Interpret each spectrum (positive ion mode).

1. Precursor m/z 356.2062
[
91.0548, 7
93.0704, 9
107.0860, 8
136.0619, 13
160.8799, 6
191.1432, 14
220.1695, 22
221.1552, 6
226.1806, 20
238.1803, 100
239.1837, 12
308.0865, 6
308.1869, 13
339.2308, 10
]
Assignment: C18H30NO6+; most likely C18H29NO6 as [M+H]+. No structure assigned. Elutes at 3.6 min.
Fragment ions: 91.0548: C7H7+; 93.0704: C7H9+; 107.0860: C8H11+; 191.1432: C13H19O+; 220.1695: C14H22NO+; 226.1806: C13H24NO2+; 238.1803: C14H24NO2+; 308.1869: C17H26NO4+ loss of CH4O2

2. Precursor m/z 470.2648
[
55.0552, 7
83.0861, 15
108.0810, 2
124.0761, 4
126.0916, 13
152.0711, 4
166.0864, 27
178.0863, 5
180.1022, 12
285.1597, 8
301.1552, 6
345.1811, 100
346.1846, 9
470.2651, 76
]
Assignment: Tentative composition C26H36N3O5+. Possibly formed in the source. Elutes at 3.6 min.
Fragment ions: 55.0552: C4H7+; 83.0861: C6H11+; 124.0761: C7H10NO+; 126.0916: C7H12NO+; 152.0711: C8H10NO2+; 166.0864: C9H12NO2+; 178.0863: C10H12NO2+; 180.1022: C10H14NO2+; 285.1597: C17H21N2O2+; 301.1552: C17H21N2O3+; 345.1811: C19H25N2O4+; 470.2651: C26H36N3O5+ precursor

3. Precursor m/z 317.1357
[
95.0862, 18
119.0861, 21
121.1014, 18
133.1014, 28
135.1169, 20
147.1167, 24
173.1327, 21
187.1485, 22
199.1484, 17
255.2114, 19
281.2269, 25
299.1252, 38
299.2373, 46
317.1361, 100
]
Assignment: C16H22NaO5+; most likely C16H22O5 as [M+Na]+. No structure assigned. This scan alone may not settle the call. Elutes at 4.2 min.
Fragment ions: 95.0862: C7H11+; 119.0861: C9H11+; 121.1014: C9H13+; 133.1014: C10H13+; 135.1169: C10H15+; 147.1167: C11H15+; 173.1327: C13H17+; 187.1485: C14H19+; 199.1484: C15H19+; 299.1252: C16H20NaO4+ loss of H2O; 317.1361: C16H22NaO5+ precursor

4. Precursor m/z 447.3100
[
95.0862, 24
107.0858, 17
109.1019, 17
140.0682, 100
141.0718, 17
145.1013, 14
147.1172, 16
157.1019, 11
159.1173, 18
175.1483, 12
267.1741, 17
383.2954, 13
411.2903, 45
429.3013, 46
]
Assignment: Composition C27H43O5+; not identified further. Elutes at 4.1 min.
Fragment ions: 95.0862: C7H11+; 107.0858: C8H11+; 109.1019: C8H13+; 145.1013: C11H13+; 147.1172: C11H15+; 157.1019: C12H13+; 159.1173: C12H15+; 175.1483: C13H19+; 383.2954: C26H39O2+ loss of CH2O2 + H2O; 411.2903: C27H39O3+ loss of 2 H2O; 429.3013: C27H41O4+ loss of H2O

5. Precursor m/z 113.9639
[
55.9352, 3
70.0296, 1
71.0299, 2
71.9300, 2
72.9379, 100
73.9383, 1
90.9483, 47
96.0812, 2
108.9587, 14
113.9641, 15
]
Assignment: Probably not a sample metabolite as such: iron adduct ion, FeC2H4NO+. Elutes at 4.1 min.

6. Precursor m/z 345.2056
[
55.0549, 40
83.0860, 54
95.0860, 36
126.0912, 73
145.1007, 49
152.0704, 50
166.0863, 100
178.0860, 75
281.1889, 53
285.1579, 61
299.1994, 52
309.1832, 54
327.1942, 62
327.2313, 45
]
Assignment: Composition C21H29O4+; not identified further. This scan alone may not settle the call. Elutes at 3.9 min.

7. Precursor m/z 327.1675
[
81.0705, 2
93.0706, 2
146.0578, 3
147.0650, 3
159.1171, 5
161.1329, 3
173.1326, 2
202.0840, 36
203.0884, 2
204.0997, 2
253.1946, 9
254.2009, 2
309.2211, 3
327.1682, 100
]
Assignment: Tentative composition C17H24N2NaO3+. This scan alone may not settle the call. Elutes at 3.9 min.
Fragment ions: 81.0705: C6H9+; 93.0706: C7H9+; 146.0578: C7H9NNaO+; 159.1171: C12H15+; 161.1329: C12H17+; 173.1326: C13H17+; 202.0840: C10H13NNaO2+; 204.0997: C10H15NNaO2+; 327.1682: C17H24N2NaO3+ precursor

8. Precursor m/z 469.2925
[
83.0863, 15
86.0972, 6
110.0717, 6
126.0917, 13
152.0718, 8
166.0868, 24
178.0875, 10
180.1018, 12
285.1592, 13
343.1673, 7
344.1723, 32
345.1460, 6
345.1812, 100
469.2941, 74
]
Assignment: Composition C27H42NaO5+; not identified further. This ion alone may not settle the call. Much of the strong signal is not assigned to this ion. Elutes at 3.9 min.

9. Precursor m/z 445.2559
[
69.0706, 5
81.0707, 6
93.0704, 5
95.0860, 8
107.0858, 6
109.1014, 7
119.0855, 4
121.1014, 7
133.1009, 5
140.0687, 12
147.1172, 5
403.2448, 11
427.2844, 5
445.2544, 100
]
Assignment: Low-mass fragments fit 147.1172 C11H15+, 133.1009 C10H13+, 121.1014 C9H13+, 119.0855 C9H11+, 109.1014 C8H13+, 107.0858 C8H11+, 95.0860 C7H11+, 93.0704 C7H9+, 69.0706 C5H9+. No confident formula. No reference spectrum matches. Elutes at 4.1 min.

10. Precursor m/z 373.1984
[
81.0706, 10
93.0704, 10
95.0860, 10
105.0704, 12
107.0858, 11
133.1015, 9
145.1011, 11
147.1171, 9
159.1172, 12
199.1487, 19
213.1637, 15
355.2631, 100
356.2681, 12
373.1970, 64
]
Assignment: Low-mass fragments fit 159.1172 C12H15+, 147.1171 C11H15+, 145.1011 C11H13+, 133.1015 C10H13+, 107.0858 C8H11+, 105.0704 C8H9+, 95.0860 C7H11+, 93.0704 C7H9+, 81.0706 C6H9+. No confident formula. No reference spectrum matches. Elutes at 3.8 min.

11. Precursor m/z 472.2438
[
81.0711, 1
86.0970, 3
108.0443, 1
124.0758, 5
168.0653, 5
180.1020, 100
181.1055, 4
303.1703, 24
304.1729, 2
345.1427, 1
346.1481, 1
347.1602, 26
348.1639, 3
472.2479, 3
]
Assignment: Tentative composition C25H34N3O6+. This ion alone may not settle the call. Elutes at 3.8 min.
Fragment ions: 124.0758: C7H10NO+; 168.0653: C8H10NO3+; 180.1020: C10H14NO2+; 303.1703: C17H23N2O3+; 347.1602: C18H23N2O5+; 472.2479: C25H34N3O6+ precursor

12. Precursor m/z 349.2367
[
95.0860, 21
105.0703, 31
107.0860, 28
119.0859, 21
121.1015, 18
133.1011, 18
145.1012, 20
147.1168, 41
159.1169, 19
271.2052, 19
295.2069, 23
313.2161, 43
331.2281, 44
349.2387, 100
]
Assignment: Tentatively Alfadolone, CC12CC(=O)C3C(CCC4CC(O)CCC43C)C1CCC2C(=O)CO or a related isomer (C21H32O4, [M+H]+). Elutes at 4.3 min.
Fragment ions: 95.0860: C7H11+; 105.0703: C8H9+; 107.0860: C8H11+; 119.0859: C9H11+; 121.1015: C9H13+; 133.1011: C10H13+; 145.1012: C11H13+; 147.1168: C11H15+; 159.1169: C12H15+; 271.2052: C19H27O+ loss of C2H6O3; 295.2069: C21H27O+ loss of 3 H2O; 313.2161: C21H29O2+ loss of 2 H2O; 331.2281: C21H31O3+ loss of H2O; 349.2387: C21H33O4+ precursor
Possible structures for C21H32O4 [M+H]+ (probability): Alfadolone, CC12CC(=O)C3C(CCC4CC(O)CCC43C)C1CCC2C(=O)CO (0.23); CC(=O)C1(O)CCC2C3CCC4CC(O)CCC4(C)C3C(=O)CC21C (0.20); CC(=O)C1CCC2C3CCC4CC(O)C(O)CC4(C)C3C(=O)CC12C (0.07); something else (0.50)

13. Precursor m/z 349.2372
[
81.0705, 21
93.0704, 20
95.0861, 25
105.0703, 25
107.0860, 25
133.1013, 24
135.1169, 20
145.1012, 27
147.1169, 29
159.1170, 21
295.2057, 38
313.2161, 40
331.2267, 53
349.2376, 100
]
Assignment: Tentatively Alfadolone, CC12CC(=O)C3C(CCC4CC(O)CCC43C)C1CCC2C(=O)CO or a related isomer (C21H32O4, [M+H]+). Likely class: Steroids and steroid derivatives. Elutes at 3.6 min.
Fragment ions: 81.0705: C6H9+; 93.0704: C7H9+; 95.0861: C7H11+; 105.0703: C8H9+; 107.0860: C8H11+; 133.1013: C10H13+; 135.1169: C10H15+; 145.1012: C11H13+; 147.1169: C11H15+; 159.1170: C12H15+; 295.2057: C21H27O+ loss of 3 H2O; 313.2161: C21H29O2+ loss of 2 H2O; 331.2267: C21H31O3+ loss of H2O; 349.2376: C21H33O4+ precursor
Possible structures for C21H32O4 [M+H]+ (probability): Alfadolone, CC12CC(=O)C3C(CCC4CC(O)CCC43C)C1CCC2C(=O)CO (0.30); CC(=O)C1(O)CCC2C3CCC4CC(O)CCC4(C)C3C(=O)CC21C (0.20); CC(=O)C1CCC2C3CCC4CC(O)C(O)CC4(C)C3C(=O)CC12C (0.07); something else (0.43)

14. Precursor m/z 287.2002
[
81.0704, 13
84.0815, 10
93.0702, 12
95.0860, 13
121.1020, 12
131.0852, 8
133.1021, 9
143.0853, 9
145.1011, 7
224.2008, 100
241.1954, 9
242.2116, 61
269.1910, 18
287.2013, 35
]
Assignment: Tentative composition C19H27O2+. Much of the strong signal is not assigned to this ion. Elutes at 3.8 min.

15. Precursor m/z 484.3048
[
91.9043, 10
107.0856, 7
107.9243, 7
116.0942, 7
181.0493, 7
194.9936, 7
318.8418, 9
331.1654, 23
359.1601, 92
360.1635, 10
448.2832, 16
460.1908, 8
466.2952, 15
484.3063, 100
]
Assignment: Precursor loses H2O to 466.2952. Low-mass fragments fit 107.0856 C8H11+. No confident formula. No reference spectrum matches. Elutes at 4.1 min.

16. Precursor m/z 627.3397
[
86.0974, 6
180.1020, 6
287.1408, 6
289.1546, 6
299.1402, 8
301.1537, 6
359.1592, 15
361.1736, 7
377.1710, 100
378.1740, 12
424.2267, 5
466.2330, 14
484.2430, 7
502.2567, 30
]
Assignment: Tentative composition C33H47N4O8+. Elutes at 3.7 min.
Fragment ions: 86.0974: C5H12N+; 180.1020: C10H14NO2+; 289.1546: C16H21N2O3+; 299.1402: C17H19N2O3+; 359.1592: C16H25NO8+•; 377.1710: C19H25N2O6+; 466.2330: C26H32N3O5+; 502.2567: C26H36N3O7+

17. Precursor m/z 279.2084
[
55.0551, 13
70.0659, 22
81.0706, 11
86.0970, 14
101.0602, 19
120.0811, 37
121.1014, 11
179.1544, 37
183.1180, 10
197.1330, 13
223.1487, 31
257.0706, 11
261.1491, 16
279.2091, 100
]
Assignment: Low-mass fragments fit 121.1014 C9H13+, 120.0811 C8H10N+, 101.0602 C5H9O2+, 86.0970 C5H12N+, 70.0659 C4H8N+. Commonly read as 120.0811 (phenylalanine immonium), 86.0970 (leucine or isoleucine immonium), 70.0659 (proline immonium), though other structures fit. No confident formula. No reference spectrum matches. Elutes at 3.5 min.

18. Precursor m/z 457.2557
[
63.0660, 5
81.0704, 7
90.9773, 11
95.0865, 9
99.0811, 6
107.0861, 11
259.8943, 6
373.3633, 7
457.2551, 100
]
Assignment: Tentative composition C25H38NaO6+. This ion alone may not settle the call. Elutes at 3.8 min.
Fragment ions: 81.0704: C6H9+; 95.0865: C7H11+; 99.0811: C6H11O+; 107.0861: C8H11+; 457.2551: C25H38NaO6+ precursor

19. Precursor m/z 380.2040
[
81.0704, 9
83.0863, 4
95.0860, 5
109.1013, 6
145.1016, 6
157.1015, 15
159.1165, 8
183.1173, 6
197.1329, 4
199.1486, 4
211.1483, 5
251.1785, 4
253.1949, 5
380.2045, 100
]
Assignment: Tentative composition C18H31NNaO6+. This ion alone may not settle the call. Elutes at 4.0 min.
Fragment ions: 81.0704: C6H9+; 83.0863: C6H11+; 95.0860: C7H11+; 109.1013: C8H13+; 145.1016: C11H13+; 157.1015: C12H13+; 159.1165: C12H15+; 183.1173: C14H15+; 197.1329: C15H17+; 199.1486: C15H19+; 211.1483: C16H19+; 380.2045: C18H31NNaO6+ precursor

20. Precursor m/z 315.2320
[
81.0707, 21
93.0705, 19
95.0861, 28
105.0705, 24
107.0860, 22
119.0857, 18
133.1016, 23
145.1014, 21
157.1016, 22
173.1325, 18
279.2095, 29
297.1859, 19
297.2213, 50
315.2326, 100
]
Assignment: Precursor loses H2O to 297.2213. Low-mass fragments fit 173.1325 C13H17+, 157.1016 C12H13+, 145.1014 C11H13+, 133.1016 C10H13+, 119.0857 C9H11+, 107.0860 C8H11+, 105.0705 C8H9+, 95.0861 C7H11+, 93.0705 C7H9+. No confident formula. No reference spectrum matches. Elutes at 3.6 min.

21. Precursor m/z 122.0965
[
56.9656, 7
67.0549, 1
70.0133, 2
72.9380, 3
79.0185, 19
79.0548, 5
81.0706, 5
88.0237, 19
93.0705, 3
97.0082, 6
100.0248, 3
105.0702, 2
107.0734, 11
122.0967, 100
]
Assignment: C8H12N+; most likely C8H11N as [M+H]+. No structure assigned. Elutes at 4.1 min.

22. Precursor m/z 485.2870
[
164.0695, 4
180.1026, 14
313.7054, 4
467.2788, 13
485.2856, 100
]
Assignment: Tentative composition C27H42NaO6+. This scan alone may not settle the call. Elutes at 4.3 min.

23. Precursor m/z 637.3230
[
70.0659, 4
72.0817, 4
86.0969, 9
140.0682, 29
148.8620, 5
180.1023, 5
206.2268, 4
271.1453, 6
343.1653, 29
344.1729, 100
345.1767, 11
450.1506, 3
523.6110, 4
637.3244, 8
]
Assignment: C34H45N4O8+; most likely C17H22N2O4 as [2M+H]+. No structure assigned. This ion alone may not settle the call. Elutes at 3.6 min.
Fragment ions: 72.0817: C4H10N+; 86.0969: C5H12N+; 180.1023: C10H14NO2+; 271.1453: C16H19N2O2+; 343.1653: C19H23N2O4+; 344.1729: C19H24N2O4+•; 637.3244: C34H45N4O8+ precursor

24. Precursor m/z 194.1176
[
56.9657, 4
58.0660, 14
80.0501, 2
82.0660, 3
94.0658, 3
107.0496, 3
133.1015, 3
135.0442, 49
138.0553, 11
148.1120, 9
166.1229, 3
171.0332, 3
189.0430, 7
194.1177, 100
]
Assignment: C11H16NO2+; most likely C11H15NO2 as [M+H]+. No structure assigned. Elutes at 3.7 min.
Fragment ions: 58.0660: C3H8N+; 80.0501: C5H6N+; 82.0660: C5H8N+; 94.0658: C6H8N+; 107.0496: C7H7O+ loss of C4H9NO; 133.1015: C10H13+ loss of CH3NO2; 135.0442: C8H7O2+ loss of C3H9N; 138.0553: C7H8NO2+ loss of C4H8; 148.1120: C10H14N+ loss of CH2O2; 166.1229: C10H16NO+ loss of CO; 194.1177: C11H16NO2+ precursor
Possible structures for C11H15NO2 [M+H]+ (probability): 2-phenyl-2-(propylamino)acetic acid, CCCNC(C(=O)O)c1ccccc1 (0.06); 2-phenyl-2-(propan-2-ylamino)acetic acid, CC(C)NC(C(=O)O)c1ccccc1 (0.04); something else (0.90)

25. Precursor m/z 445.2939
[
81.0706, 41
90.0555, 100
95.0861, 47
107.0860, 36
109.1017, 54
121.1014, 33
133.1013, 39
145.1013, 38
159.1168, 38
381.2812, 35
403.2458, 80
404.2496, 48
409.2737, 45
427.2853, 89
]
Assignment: Tentative composition C27H41O5+. Elutes at 4.2 min.
Fragment ions: 81.0706: C6H9+; 95.0861: C7H11+; 107.0860: C8H11+; 109.1017: C8H13+; 121.1014: C9H13+; 133.1013: C10H13+; 145.1013: C11H13+; 159.1168: C12H15+; 409.2737: C27H37O3+ loss of 2 H2O; 427.2853: C27H39O4+ loss of H2O

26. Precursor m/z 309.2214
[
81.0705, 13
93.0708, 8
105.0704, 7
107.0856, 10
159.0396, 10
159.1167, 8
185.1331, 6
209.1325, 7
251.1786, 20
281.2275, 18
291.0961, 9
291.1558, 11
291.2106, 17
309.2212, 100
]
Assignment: Tentative composition C22H29O+. Elutes at 4.0 min.
Fragment ions: 81.0705: C6H9+; 93.0708: C7H9+; 105.0704: C8H9+; 107.0856: C8H11+; 159.1167: C12H15+; 185.1331: C14H17+; 209.1325: C16H17+; 281.2275: C21H29+ loss of CO; 291.2106: C22H27+ loss of H2O; 309.2212: C22H29O+ precursor

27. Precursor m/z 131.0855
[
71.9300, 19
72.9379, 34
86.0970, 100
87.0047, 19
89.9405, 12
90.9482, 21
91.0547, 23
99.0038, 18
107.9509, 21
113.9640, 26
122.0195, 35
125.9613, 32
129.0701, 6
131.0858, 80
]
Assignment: Low-mass fragments fit 129.0701 C10H9+, 91.0547 C7H7+. Commonly read as 91.0547 (benzyl or tropylium), though other structures fit. No confident formula. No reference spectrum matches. Elutes at 3.8 min.

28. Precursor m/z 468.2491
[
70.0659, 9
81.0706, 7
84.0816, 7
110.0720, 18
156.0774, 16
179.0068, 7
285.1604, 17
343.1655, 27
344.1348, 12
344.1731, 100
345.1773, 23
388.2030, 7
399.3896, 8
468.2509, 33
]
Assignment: Tentative composition C26H34N3O5+. Possibly formed in the source. Elutes at 3.6 min.
Fragment ions: 70.0659: C4H8N+; 81.0706: C6H9+; 84.0816: C5H10N+; 110.0720: C5H8N3+; 156.0774: C6H10N3O2+; 285.1604: C17H21N2O2+; 343.1655: C19H23N2O4+; 344.1731: C19H24N2O4+•; 388.2030: C24H26N3O2+ loss of C2H8O3; 468.2509: C26H34N3O5+ precursor

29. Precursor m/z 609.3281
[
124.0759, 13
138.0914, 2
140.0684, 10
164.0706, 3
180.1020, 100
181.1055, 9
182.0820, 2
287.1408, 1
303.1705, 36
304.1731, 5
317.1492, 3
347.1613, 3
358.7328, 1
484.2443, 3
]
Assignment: Tentative composition C33H45N4O7+. Likely class: Tetrapyrroles and derivatives. Elutes at 4.2 min.
Fragment ions: 124.0759: C7H10NO+; 180.1020: C10H14NO2+; 303.1705: C17H23N2O3+

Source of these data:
Species: Rattus norvegicus
Acquired on: Q Exactive
Latitude and longitude as deposited: 42.06 N, 87.67 W
Material: feces
Extract: methanol-water methanol-water (1:1)
Strain: Sprague Dawley
Method: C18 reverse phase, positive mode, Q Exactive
Sleep: ad libitum
Time: time point 4
Treatment: prebiotic diet (GOS and polydextrose)
Title: ONR Primary - Stool and Plasma
